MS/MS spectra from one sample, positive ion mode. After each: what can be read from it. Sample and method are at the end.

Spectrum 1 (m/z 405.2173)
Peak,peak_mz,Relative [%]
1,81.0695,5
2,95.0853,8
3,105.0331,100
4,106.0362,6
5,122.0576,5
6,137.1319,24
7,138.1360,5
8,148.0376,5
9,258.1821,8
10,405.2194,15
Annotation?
C25H29N2O3+; most likely C25H28N2O3 as [M+H]+. No structure assigned. It comes off at 384 s.
Annotated peaks: 405.2194: C25H29N2O3+ (precursor); 137.1319: C10H17+; 105.0331: C7H5O+; 95.0853: C7H11+; 81.0695: C6H9+

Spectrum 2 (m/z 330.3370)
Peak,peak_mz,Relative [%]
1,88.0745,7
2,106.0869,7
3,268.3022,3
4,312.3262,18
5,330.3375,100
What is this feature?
Ion formula C20H44NO2+; adduct and structure open. This scan alone may not settle the call. It comes off at 389 s.
Possible structures (probability): eicosanoate, CCCCCCCCCCCCCCCCCCCC(=O)O as [M+NH4]+: 0.06; N,N-dimethyl-Safingol, CCCCCCCCCCCCCCCC(O)C(CO)N(C)C as [M+H]+: 0.05; something else: 0.89
Annotated peaks: 330.3375: C20H44NO2+ (precursor); 312.3262: C20H42NO+ (H2O lost); 106.0869: C4H12NO2+

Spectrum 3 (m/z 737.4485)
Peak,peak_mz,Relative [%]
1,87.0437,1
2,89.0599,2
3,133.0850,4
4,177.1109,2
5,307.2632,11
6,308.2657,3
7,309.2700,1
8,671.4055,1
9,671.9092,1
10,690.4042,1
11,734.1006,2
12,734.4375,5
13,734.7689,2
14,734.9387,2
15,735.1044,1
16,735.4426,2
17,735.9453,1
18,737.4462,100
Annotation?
Low-mass fragments fit 89.0599 C4H9O2+, 87.0437 C4H7O2+. Possible markers: 89.0599 (polyethylene glycol unit). It comes off at 393 s.

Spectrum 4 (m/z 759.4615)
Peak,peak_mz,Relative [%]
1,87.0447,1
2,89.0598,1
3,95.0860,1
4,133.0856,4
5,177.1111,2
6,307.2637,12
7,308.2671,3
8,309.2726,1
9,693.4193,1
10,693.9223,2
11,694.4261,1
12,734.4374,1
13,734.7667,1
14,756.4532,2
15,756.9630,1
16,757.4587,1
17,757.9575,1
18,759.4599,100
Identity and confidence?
Low-mass fragments fit 133.0856 C6H13O3+, 89.0598 C4H9O2+. Possible markers: 133.0856 (polyethylene glycol unit). It comes off at 393 s.

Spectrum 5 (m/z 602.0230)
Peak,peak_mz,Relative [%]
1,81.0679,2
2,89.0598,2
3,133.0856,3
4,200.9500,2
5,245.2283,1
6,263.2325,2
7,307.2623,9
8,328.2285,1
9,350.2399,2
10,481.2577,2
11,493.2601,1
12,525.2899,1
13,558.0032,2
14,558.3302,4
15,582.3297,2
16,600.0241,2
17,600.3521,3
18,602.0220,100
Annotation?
Low-mass fragments fit 133.0856 C6H13O3+, 89.0598 C4H9O2+. Possible markers: 133.0856 (polyethylene glycol unit), 89.0598 (polyethylene glycol unit). It comes off at 394 s.

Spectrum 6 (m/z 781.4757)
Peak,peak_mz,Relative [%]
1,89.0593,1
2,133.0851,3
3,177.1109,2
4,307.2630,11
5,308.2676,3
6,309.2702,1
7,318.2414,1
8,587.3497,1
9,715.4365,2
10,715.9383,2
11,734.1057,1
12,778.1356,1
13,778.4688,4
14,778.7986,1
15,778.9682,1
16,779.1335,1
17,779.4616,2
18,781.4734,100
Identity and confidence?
Ion formula probably C42H69O13+. This scan alone may not settle the call. It comes off at 395 s.

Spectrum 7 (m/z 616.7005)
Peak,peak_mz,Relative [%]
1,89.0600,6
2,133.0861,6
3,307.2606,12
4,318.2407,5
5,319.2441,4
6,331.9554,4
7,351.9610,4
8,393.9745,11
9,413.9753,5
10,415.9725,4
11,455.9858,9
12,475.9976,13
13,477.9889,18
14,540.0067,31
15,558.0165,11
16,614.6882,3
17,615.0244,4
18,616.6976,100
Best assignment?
Low-mass fragments fit 133.0861 C6H13O3+, 89.0600 C4H9O2+. Possible markers: 133.0861 (polyethylene glycol unit), 89.0600 (polyethylene glycol unit). It comes off at 395 s.

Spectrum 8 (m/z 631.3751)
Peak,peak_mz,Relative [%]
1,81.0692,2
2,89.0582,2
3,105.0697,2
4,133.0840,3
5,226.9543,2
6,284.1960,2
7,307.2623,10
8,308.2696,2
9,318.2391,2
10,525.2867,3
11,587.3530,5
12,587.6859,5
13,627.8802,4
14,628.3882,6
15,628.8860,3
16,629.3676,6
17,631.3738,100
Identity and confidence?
Low-mass fragments fit 105.0697 C8H9+, 81.0692 C6H9+. It comes off at 396 s.

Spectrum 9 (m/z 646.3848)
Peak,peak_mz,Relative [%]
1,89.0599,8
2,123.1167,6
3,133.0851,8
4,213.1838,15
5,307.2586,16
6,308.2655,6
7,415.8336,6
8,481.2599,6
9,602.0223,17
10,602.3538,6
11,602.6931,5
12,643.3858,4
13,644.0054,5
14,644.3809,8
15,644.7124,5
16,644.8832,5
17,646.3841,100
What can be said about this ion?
Low-mass fragments fit 123.1167 C9H15+, 89.0599 C4H9O2+. Possible markers: 89.0599 (polyethylene glycol unit). It comes off at 396 s.

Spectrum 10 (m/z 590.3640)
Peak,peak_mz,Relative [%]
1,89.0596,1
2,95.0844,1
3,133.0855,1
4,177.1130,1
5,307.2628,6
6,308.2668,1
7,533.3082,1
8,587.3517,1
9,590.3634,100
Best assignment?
Low-mass fragments fit 133.0855 C6H13O3+, 89.0596 C4H9O2+. Possible markers: 133.0855 (polyethylene glycol unit). It comes off at 404 s.

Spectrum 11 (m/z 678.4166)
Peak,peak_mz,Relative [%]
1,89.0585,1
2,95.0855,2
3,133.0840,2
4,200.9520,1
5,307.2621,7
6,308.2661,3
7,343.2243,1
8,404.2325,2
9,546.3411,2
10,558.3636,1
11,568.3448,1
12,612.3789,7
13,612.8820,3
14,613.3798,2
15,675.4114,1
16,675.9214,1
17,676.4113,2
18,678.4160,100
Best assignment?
Low-mass fragments fit 95.0855 C7H11+. It comes off at 405 s.

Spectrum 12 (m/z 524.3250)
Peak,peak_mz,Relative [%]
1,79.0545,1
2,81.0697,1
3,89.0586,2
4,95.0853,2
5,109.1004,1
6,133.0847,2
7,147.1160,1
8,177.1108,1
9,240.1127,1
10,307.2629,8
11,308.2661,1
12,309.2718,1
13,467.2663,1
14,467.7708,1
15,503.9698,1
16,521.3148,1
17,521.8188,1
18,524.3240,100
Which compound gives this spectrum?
Low-mass fragments fit 109.1004 C8H13+, 95.0853 C7H11+, 81.0697 C6H9+, 79.0545 C6H7+. It comes off at 405 s.

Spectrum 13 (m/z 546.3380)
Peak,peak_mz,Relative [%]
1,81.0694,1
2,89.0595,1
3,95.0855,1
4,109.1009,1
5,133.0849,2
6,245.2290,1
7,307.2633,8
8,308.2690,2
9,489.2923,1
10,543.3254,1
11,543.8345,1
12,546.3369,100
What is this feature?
Low-mass fragments fit 109.1009 C8H13+, 95.0855 C7H11+, 89.0595 C4H9O2+, 81.0694 C6H9+. It comes off at 406 s.

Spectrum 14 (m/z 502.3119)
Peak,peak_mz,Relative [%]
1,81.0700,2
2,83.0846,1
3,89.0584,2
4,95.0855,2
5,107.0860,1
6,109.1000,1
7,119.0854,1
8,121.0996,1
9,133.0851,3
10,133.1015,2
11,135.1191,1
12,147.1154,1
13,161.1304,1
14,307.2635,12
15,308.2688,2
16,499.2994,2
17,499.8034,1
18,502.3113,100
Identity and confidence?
Low-mass fragments fit 133.1015 C10H13+, 119.0854 C9H11+, 107.0860 C8H11+, 95.0855 C7H11+, 81.0700 C6H9+. Tentative formulas, best first: C24H44N3O8+, score 0.09. It comes off at 406 s.

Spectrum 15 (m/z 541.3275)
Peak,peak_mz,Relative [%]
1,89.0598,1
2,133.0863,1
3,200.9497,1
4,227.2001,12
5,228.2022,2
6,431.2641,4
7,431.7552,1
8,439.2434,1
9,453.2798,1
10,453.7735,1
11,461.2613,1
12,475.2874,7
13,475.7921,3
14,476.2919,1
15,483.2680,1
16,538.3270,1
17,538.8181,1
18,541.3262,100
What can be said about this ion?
Low-mass fragments fit 133.0863 C6H13O3+, 89.0598 C4H9O2+. It comes off at 414 s.

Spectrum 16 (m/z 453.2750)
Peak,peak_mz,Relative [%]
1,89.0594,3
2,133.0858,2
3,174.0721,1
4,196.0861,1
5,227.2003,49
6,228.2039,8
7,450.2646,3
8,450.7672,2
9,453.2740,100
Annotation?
[M+H]+ of C27H36N2O4; best candidate, uncertain: Repaglinide, CCOc1cc(CC(=O)NC(CC(C)C)c2ccccc2N2CCCCC2)ccc1C(=O)O. This scan alone may not settle the call. It comes off at 414 s.
Possible structures for C27H36N2O4 [M+H]+ (probability): Repaglinide, CCOc1cc(CC(=O)NC(CC(C)C)c2ccccc2N2CCCCC2)ccc1C(=O)O: 0.56; something else: 0.44
Annotated peaks: 227.2003: C14H27O2+

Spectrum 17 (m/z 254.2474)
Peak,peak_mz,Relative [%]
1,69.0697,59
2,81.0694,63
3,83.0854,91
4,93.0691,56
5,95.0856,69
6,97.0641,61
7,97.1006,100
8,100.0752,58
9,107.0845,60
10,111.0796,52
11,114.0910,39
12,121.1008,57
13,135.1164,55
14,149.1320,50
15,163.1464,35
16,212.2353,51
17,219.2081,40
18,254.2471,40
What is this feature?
C16H32NO+; most likely C16H31NO as [M+H]+. No structure assigned. It comes off at 434 s.
Annotated peaks: 254.2471: C16H32NO+ (precursor); 135.1164: C10H15+; 121.1008: C9H13+; 114.0910: C6H12NO+; 111.0796: C7H11O+; 107.0845: C8H11+; 100.0752: C5H10NO+; 97.1006: C7H13+; 97.0641: C6H9O+; 95.0856: C7H11+; 93.0691: C7H9+; 83.0854: C6H11+; 81.0694: C6H9+; 69.0697: C5H9+

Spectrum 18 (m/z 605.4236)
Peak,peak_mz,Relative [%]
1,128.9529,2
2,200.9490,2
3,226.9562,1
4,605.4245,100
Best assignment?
Ion formula C30H62NaO10+; adduct and structure open. Another ion of the same compound would help confirm this. It comes off at 438 s.

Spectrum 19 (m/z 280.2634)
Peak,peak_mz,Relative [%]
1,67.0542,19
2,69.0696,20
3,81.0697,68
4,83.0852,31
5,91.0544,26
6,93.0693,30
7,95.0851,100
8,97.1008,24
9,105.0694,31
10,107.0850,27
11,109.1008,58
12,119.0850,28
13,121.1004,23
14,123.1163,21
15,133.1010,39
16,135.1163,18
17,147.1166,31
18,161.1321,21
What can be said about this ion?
A weak lead: FA 18:2 amide, C18H33NO, [M+H]+. It comes off at 449 s.
Annotated peaks: 147.1166: C11H15+; 135.1163: C10H15+; 133.1010: C10H13+; 123.1163: C9H15+; 121.1004: C9H13+; 119.0850: C9H11+; 109.1008: C8H13+; 107.0850: C8H11+; 105.0694: C8H9+; 97.1008: C7H13+; 95.0851: C7H11+; 93.0693: C7H9+; 91.0544: C7H7+; 83.0852: C6H11+; 81.0697: C6H9+; 69.0696: C5H9+; 67.0542: C5H7+

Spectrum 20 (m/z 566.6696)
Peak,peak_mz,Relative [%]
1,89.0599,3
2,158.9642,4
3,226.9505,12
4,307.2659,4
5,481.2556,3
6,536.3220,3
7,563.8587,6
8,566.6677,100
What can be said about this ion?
Reads as inorganic or metal-containing ion. This scan alone may not settle the call. It comes off at 451 s.

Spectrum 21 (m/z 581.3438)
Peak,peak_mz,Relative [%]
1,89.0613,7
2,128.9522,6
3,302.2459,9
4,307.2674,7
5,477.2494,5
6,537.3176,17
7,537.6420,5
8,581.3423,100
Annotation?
Ion formula probably C33H54ClO4S+. This scan alone may not settle the call. It comes off at 451 s.

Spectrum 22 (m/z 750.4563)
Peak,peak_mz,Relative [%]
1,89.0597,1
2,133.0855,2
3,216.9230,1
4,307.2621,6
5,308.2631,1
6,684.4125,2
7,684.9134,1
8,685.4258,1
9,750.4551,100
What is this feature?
Low-mass fragments fit 133.0855 C6H13O3+, 89.0597 C4H9O2+. Possible markers: 133.0855 (polyethylene glycol unit), 89.0597 (polyethylene glycol unit). It comes off at 452 s.

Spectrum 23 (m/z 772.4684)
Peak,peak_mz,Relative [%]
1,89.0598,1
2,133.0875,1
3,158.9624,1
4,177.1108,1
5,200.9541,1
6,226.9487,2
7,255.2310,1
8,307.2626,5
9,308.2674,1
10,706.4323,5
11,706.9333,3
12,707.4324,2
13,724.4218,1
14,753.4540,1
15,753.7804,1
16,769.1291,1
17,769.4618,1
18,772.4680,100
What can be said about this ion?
Low-mass fragments fit 89.0598 C4H9O2+. Possible markers: 89.0598 (polyethylene glycol unit). It comes off at 452 s.

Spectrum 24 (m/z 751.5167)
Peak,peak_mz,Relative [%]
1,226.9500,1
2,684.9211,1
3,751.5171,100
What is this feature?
Ion formula probably C37H76NaO13+. Another ion of the same compound would help confirm this. It comes off at 460 s.

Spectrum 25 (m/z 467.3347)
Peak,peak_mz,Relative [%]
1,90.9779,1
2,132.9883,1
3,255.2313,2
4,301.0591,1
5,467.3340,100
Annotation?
Reads as siloxane background ion. This scan alone may not settle the call. It comes off at 460 s.

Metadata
Source given for the study: Marine Sediment
Mass spectrometer: impact
Sample: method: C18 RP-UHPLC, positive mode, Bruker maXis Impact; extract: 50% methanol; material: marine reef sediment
Data set: SEED Sediment Samples Dec 2018
MassIVE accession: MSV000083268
